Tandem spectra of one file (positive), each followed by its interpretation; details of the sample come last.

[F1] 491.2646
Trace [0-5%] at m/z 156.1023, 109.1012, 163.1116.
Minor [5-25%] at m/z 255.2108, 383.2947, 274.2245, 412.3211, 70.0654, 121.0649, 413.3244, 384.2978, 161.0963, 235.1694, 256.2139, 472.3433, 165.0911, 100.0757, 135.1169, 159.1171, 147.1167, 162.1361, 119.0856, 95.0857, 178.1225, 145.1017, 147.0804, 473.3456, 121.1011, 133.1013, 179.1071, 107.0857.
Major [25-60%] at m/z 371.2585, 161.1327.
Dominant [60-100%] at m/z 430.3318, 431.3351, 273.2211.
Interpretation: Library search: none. Formula: undetermined. Fragments with one fitting formula: 161.1327 C12H17+, 159.1171 C12H15+, 147.1167 C11H15+, 145.1017 C11H13+, 135.1169 C10H15+, 133.1013 C10H13+, 121.1011 C9H13+, 121.0649 C8H9O+, 119.0856 C9H11+, 107.0857 C8H11+, 100.0757 C5H10NO+, 95.0857 C7H11+, 70.0654 C4H8N+. RT 4.4 min.

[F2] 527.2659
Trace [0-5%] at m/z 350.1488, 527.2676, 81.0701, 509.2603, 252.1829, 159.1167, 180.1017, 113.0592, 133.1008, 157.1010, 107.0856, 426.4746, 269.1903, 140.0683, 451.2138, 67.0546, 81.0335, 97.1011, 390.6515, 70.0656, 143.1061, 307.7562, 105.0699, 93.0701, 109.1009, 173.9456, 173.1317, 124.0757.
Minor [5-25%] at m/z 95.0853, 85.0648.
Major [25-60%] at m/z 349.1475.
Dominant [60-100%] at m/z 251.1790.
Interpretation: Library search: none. Formula: undetermined. Fragments with one fitting formula: 95.0853 C7H11+, 85.0648 C5H9O+. RT 4.8 min.

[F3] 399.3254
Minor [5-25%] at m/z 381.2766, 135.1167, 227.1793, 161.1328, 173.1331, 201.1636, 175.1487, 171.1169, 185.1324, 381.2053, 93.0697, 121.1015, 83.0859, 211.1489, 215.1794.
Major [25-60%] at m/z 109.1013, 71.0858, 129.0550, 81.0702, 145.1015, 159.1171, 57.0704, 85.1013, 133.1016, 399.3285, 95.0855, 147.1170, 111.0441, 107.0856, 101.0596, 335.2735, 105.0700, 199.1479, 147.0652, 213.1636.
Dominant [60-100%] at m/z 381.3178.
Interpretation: Ion formula C27H43O2+; adduct and structure open. Possibly formed in the source. Estimated probability 0.99. RT 5.1 min.
Assigned peaks: 57.0704: C4H9+; 71.0858: C5H11+; 81.0702: C6H9+; 83.0859: C6H11+; 85.1013: C6H13+; 93.0697: C7H9+; 95.0855: C7H11+; 101.0596: C5H9O2+; 105.0700: C8H9+; 107.0856: C8H11+; 109.1013: C8H13+; 111.0441: C6H7O2+; 121.1015: C9H13+; 133.1016: C10H13+; 135.1167: C10H15+; 145.1015: C11H13+; 147.1170: C11H15+; 159.1171: C12H15+; 161.1328: C12H17+; 171.1169: C13H15+; 173.1331: C13H17+; 175.1487: C13H19+; 185.1324: C14H17+; 199.1479: C15H19+; 201.1636: C15H21+ loss of C12H22O2; 211.1489: C16H19+ loss of C11H24O2; 213.1636: C16H21+ loss of C11H22O2; 215.1794: C16H23+ loss of C11H20O2; 227.1793: C17H23+ loss of C10H20O2; 335.2735: C25H35+ loss of C2H8O2; 399.3285: C27H43O2+ precursor

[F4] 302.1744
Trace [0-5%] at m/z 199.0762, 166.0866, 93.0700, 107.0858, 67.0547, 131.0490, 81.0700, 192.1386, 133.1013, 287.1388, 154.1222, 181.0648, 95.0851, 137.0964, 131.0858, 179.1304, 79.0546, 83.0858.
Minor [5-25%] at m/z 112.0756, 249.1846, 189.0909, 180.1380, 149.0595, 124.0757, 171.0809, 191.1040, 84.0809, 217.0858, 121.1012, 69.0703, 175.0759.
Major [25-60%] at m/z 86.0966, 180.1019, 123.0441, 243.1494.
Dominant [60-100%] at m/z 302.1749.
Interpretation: Ion C18H24NO3+, likely [M+H]+ of C18H23NO3; structure open. Estimated probability 0.76. RT 4.5 min.
Assigned peaks: 67.0547: C5H7+; 69.0703: C5H9+; 84.0809: C5H10N+; 86.0966: C5H12N+; 93.0700: C7H9+; 107.0858: C8H11+ loss of C10H13NO3; 112.0756: C6H10NO+ loss of C12H14O2; 121.1012: C9H13+ loss of C9H11NO3; 123.0441: C7H7O2+ loss of C11H17NO; 124.0757: C7H10NO+ loss of C11H14O2; 131.0490: C9H7O+ loss of C9H17NO2; 149.0595: C9H9O2+ loss of C9H15NO; 166.0866: C9H12NO2+ loss of C9H12O; 171.0809: C12H11O+ loss of C6H13NO2; 175.0759: C11H11O2+ loss of C7H13NO; 180.1019: C10H14NO2+ loss of C8H10O; 180.1380: C11H18NO+ loss of C7H6O2; 189.0909: C12H13O2+ loss of C6H11NO; 199.0762: C13H11O2+ loss of C5H13NO; 217.0858: C13H13O3+ loss of C5H11N; 302.1749: C18H24NO3+ precursor
Possible structures for C18H23NO3 [M+H]+ (probability): 19% O=C(C=CC=CCCc1ccc(O)c(O)c1)N1CCCCC1 (in silico); 81% not listed

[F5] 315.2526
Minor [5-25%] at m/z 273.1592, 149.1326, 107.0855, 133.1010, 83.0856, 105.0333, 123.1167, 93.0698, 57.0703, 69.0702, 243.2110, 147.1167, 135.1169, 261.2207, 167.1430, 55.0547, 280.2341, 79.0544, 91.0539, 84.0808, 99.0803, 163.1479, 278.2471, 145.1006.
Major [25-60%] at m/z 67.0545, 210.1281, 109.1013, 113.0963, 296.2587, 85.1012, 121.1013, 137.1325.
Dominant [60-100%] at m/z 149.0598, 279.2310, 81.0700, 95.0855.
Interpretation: Ion formula C18H35O4+; adduct and structure open. Another ion of the same compound would help confirm this. Estimated probability 0.94. RT 4.6 min.
Assigned peaks: 55.0547: C4H7+; 57.0703: C4H9+; 67.0545: C5H7+; 69.0702: C5H9+; 79.0544: C6H7+; 81.0700: C6H9+; 83.0856: C6H11+; 85.1012: C6H13+; 91.0539: C7H7+; 93.0698: C7H9+; 95.0855: C7H11+; 99.0803: C6H11O+; 105.0333: C7H5O+; 107.0855: C8H11+; 109.1013: C8H13+; 113.0963: C7H13O+; 121.1013: C9H13+ loss of C9H22O4; 123.1167: C9H15+ loss of C9H20O4; 133.1010: C10H13+ loss of C8H22O4; 135.1169: C10H15+ loss of C8H20O4; 137.1325: C10H17+ loss of C8H18O4; 145.1006: C11H13+ loss of C7H22O4; 147.1167: C11H15+ loss of C7H20O4; 149.1326: C11H17+ loss of C7H18O4; 163.1479: C12H19+ loss of C6H16O4; 167.1430: C11H19O+ loss of C7H16O3; 243.2110: C18H27+ loss of H8O4; 261.2207: C18H29O+ loss of 3 H2O; 279.2310: C18H31O2+ loss of 2 H2O

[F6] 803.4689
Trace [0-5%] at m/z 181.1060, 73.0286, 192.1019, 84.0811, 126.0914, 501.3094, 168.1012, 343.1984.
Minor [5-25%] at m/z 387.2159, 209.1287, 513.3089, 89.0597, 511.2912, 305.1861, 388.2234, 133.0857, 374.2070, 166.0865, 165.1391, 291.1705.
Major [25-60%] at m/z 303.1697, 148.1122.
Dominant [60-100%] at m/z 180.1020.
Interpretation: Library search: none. Formula: undetermined. Fragments with one fitting formula: 165.1391 C10H17N2+, 148.1122 C10H14N+, 89.0597 C4H9O2+. RT 4.5 min.

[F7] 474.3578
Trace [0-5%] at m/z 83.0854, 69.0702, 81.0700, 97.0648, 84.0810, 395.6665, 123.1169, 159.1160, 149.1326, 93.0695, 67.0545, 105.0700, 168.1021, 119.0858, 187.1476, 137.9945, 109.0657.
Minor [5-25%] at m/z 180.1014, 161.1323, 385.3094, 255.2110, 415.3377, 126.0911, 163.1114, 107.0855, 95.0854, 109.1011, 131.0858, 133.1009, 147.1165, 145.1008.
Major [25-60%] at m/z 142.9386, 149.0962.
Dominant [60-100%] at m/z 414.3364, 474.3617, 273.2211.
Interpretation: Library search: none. Formula: undetermined. Precursor loses C2H4O2 to 414.3364. Fragments with one fitting formula: 161.1323 C12H17+, 149.0962 C10H13O+, 147.1165 C11H15+, 145.1008 C11H13+, 133.1009 C10H13+, 131.0858 C10H11+, 109.1011 C8H13+, 107.0855 C8H11+, 95.0854 C7H11+. RT 4.8 min.

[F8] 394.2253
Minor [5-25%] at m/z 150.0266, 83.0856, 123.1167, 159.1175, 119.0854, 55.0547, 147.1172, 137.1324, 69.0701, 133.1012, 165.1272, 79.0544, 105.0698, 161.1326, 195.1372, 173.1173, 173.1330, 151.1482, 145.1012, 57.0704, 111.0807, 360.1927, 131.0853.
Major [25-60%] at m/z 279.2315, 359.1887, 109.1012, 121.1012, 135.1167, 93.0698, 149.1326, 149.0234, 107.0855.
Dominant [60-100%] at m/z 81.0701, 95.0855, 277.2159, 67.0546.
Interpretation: Ion C18H36NO6S+, likely [M+NH4]+ of C18H32O6S; structure open. Likely class: Fatty Acyls. Estimated probability 0.90. RT 4.6 min.
Assigned peaks: 55.0547: C4H7+; 57.0704: C4H9+; 67.0546: C5H7+; 69.0701: C5H9+; 79.0544: C6H7+; 81.0701: C6H9+; 83.0856: C6H11+; 93.0698: C7H9+; 95.0855: C7H11+; 105.0698: C8H9+; 107.0855: C8H11+; 109.1012: C8H13+; 111.0807: C7H11O+; 119.0854: C9H11+; 121.1012: C9H13+; 123.1167: C9H15+; 131.0853: C10H11+; 133.1012: C10H13+; 135.1167: C10H15+; 137.1324: C10H17+; 145.1012: C11H13+; 147.1172: C11H15+; 149.0234: C8H5O3+; 149.1326: C11H17+; 151.1482: C11H19+; 159.1175: C12H15+; 161.1326: C12H17+; 165.1272: C11H17O+; 173.1173: C9H17O3+; 173.1330: C13H17+; 195.1372: C12H19O2+ loss of C6H17NO4S; 359.1887: C18H31O5S+ loss of H2O + NH3

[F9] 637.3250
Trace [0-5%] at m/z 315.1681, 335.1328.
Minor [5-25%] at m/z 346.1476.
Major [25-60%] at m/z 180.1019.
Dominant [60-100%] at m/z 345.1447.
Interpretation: Tentative composition C34H45N4O8+. Estimated probability 0.64. RT 5.0 min.
Assigned peaks: 180.1019: C10H14NO2+; 345.1447: C18H21N2O5+

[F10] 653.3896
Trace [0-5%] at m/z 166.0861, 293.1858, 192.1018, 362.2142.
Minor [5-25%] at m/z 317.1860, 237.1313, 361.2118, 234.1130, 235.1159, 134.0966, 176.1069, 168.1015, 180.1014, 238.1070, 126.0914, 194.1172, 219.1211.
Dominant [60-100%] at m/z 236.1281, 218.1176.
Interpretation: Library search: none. Formula: undetermined. Fragments with one fitting formula: 134.0966 C9H12N+, 126.0914 C7H12NO+. RT 4.8 min.

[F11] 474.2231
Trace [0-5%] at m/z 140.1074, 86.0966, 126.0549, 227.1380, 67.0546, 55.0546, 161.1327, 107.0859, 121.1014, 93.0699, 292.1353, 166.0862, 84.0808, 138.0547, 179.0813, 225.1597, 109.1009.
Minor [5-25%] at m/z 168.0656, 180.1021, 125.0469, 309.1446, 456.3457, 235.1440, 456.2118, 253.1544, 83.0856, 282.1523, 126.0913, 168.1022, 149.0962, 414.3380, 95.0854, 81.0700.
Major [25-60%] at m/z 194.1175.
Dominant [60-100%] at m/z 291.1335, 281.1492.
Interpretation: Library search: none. Tentative formulas, best first: C24H32N3O7+, score 0.42. Precursor loses H2O to 456.2118. Fragments with one fitting formula: 168.0656 C8H10NO3+, 149.0962 C10H13O+, 126.0913 C7H12NO+, 95.0854 C7H11+, 83.0856 C6H11+, 81.0700 C6H9+. RT 4.5 min.

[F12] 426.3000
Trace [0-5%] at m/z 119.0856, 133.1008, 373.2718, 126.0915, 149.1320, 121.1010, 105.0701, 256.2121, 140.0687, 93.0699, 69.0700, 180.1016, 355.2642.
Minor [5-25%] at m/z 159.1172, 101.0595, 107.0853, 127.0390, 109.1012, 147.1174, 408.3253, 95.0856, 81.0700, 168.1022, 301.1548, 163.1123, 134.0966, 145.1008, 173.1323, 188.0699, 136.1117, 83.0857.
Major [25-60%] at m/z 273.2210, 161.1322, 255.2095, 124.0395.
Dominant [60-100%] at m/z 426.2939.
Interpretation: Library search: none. Tentative formulas, best first: C27H40NO3+, score 0.88. If right, neutral C27H39NO3, [M+H]+. If C27H40NO3+: assigned ions: 373.2718 C24H37O3+, 355.2642 C24H35O2+, 273.2210 C19H29O+, 255.2095 C19H27+, 188.0699 C11H10NO2+, 180.1016 C10H14NO2+, 173.1323 C13H17+, 168.1022 C9H14NO2+, 163.1123 C11H15O+, 161.1322 C12H17+, 159.1172 C12H15+, 149.1320 C11H17+, 147.1174 C11H15+, 145.1008 C11H13+, 136.1117 C9H14N+, 134.0966 C9H12N+, 133.1008 C10H13+, 127.0390 C6H7O3+, 126.0915 C7H12NO+, 124.0395 C6H6NO2+, 121.1010 C9H13+, 119.0856 C9H11+, 109.1012 C8H13+, 107.0853 C8H11+, 105.0701 C8H9+, 101.0595 C5H9O2+, 95.0856 C7H11+, 93.0699 C7H9+, 83.0857 C6H11+, 81.0700 C6H9+, 69.0700 C5H9+. RT 4.7 min.

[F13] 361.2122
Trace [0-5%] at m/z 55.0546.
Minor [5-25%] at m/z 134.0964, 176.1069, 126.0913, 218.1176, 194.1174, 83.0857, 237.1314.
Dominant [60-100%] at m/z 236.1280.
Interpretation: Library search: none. Tentative formulas, best first: C20H29N2O4+, score 0.69. If right, neutral C20H28N2O4, [M+H]+. If C20H29N2O4+: main product ions: 236.1280 C13H18NO3+, 218.1176 C13H16NO2+, 194.1174 C11H16NO2+, 176.1069 C11H14NO+, 134.0964 C9H12N+, 126.0913 C7H12NO+, 83.0857 C6H11+. RT 4.9 min.

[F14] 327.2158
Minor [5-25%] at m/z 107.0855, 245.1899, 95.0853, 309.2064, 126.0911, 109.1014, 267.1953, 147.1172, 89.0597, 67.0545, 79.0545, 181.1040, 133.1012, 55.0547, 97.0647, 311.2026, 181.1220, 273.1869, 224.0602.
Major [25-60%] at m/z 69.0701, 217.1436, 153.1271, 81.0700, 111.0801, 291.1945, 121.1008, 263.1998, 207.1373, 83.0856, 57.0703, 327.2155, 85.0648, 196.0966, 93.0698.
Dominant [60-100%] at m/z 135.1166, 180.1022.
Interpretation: Tentative composition C18H31O5+. Estimated probability 0.77. RT 4.7 min.
Assigned peaks: 55.0547: C4H7+; 57.0703: C4H9+; 67.0545: C5H7+; 69.0701: C5H9+; 79.0545: C6H7+; 81.0700: C6H9+; 83.0856: C6H11+; 85.0648: C5H9O+; 93.0698: C7H9+; 95.0853: C7H11+; 97.0647: C6H9O+; 107.0855: C8H11+; 109.1014: C8H13+; 111.0801: C7H11O+; 121.1008: C9H13+; 133.1012: C10H13+ loss of C8H18O5; 135.1166: C10H15+ loss of C8H16O5; 147.1172: C11H15+ loss of C7H16O5; 153.1271: C10H17O+ loss of C8H14O4; 181.1220: C11H17O2+ loss of C7H14O3; 207.1373: C13H19O2+ loss of C5H12O3; 217.1436: C11H21O4+ loss of C7H10O; 245.1899: C17H25O+ loss of CH6O4; 263.1998: C17H27O2+ loss of CH2O2 + H2O; 267.1953: C16H27O3+ loss of C2H4O2; 291.1945: C18H27O3+ loss of 2 H2O; 309.2064: C18H29O4+ loss of H2O; 327.2155: C18H31O5+ precursor

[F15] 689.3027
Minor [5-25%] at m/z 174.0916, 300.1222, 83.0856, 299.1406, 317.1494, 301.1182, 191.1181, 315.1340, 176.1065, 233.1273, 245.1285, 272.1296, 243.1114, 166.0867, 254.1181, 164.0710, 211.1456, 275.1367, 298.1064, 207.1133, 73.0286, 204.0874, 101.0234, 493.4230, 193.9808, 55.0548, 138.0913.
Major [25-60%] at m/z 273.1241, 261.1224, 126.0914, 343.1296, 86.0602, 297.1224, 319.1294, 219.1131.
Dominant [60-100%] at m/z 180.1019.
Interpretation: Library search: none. Formula: undetermined. Fragments with one fitting formula: 138.0913 C8H12NO+, 126.0914 C7H12NO+, 101.0234 C4H5O3+, 86.0602 C4H8NO+, 83.0856 C6H11+, 73.0286 C3H5O2+, 55.0548 C4H7+. RT 4.7 min.

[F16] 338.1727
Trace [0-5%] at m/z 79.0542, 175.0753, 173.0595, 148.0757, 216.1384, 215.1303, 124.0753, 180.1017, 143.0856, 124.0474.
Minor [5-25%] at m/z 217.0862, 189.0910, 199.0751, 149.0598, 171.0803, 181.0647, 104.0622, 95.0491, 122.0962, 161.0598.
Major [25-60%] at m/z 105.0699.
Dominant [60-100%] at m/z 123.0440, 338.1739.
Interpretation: [M+Na]+ of C19H25NO3; best candidate, uncertain: Mitiglinide, O=C(O)C(CC(=O)N1CC2CCCCC2C1)Cc1ccccc1. Estimated probability 0.58. RT 4.8 min.
Assigned peaks: 79.0542: C6H7+; 95.0491: C6H7O+; 105.0699: C8H9+; 122.0962: C8H12N+; 123.0440: C7H7O2+; 148.0757: C9H10NO+ loss of C10H15NaO2; 149.0598: C9H9O2+ loss of C10H16NNaO; 161.0598: C10H9O2+ loss of C9H16NNaO; 171.0803: C12H11O+ loss of C7H14NNaO2; 173.0595: C11H9O2+ loss of C8H16NNaO; 175.0753: C11H11O2+ loss of C8H14NNaO; 181.0647: C13H9O+ loss of C6H16NNaO2; 189.0910: C12H13O2+ loss of C7H12NNaO; 199.0751: C13H11O2+ loss of C6H14NNaO; 217.0862: C13H13O3+ loss of C6H12NNa; 338.1739: C19H25NNaO3+ precursor
Possible structures for C19H25NO3 [M+Na]+ (probability): 58% Mitiglinide, O=C(O)C(CC(=O)N1CC2CCCCC2C1)Cc1ccccc1; 42% not listed

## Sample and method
Organism: Homo sapiens
Mass spectrometer: Q Exactive
Preparation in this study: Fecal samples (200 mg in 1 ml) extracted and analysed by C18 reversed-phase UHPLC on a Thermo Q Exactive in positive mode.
Run details: material: stool; method: C18 RP UHPLC positive, Q Exactive; treatment: stored dry (no buffer)
Title: Neurogerm Core buffer-stored samples.
Repository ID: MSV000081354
